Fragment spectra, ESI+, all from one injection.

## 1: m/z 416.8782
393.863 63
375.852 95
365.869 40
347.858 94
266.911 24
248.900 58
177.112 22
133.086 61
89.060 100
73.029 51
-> Reads as inorganic or metal-containing ion. Observed at 6.9 min.

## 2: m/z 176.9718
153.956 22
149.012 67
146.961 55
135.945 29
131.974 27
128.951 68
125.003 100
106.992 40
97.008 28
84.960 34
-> Reads as inorganic or metal-containing ion. Observed at 6.9 min.

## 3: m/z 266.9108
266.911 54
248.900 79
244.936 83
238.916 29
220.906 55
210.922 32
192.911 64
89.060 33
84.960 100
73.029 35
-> Reads as inorganic or metal-containing ion. Observed at 6.9 min.

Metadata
Instrument: Q Exactive
Study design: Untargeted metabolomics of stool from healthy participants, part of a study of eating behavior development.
Run type: blank
Method: C18 RP-UHPLC, Q Exactive, positive mode
Project: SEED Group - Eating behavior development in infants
